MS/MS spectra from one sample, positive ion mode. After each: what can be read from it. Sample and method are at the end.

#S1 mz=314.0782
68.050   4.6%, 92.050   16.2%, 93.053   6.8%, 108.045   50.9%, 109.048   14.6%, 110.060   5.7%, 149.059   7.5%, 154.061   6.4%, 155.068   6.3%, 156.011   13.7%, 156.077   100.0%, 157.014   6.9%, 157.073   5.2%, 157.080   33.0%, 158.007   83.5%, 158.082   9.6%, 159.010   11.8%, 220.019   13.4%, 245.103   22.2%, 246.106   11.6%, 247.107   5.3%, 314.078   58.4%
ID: Fragments with one fitting formula: 156.077 C6H10N3O2+, 110.060 C6H8NO+, 108.045 C6H6NO+, 92.050 C6H6N+. No formula scored well. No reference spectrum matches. RT 201 s.

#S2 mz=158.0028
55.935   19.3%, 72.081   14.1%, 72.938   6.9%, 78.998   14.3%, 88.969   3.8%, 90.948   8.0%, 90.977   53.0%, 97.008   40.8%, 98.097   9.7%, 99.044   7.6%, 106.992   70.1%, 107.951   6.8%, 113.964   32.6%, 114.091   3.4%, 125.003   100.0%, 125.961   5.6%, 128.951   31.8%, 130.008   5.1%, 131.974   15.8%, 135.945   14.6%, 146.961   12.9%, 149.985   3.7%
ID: No formula scored well. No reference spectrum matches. RT 197 s.

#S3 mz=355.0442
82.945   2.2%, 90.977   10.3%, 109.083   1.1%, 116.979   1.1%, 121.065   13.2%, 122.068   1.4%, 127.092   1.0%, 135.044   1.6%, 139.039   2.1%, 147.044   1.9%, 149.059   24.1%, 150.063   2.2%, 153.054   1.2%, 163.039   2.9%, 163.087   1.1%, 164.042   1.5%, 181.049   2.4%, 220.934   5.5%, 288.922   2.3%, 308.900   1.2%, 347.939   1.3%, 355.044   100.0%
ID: Likely inorganic or metal-containing ion. A better scan would help confirm this. RT 201 s.

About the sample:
Sample origin: Homo sapiens
MS platform: Q Exactive
Material: blood plasma
Dataset: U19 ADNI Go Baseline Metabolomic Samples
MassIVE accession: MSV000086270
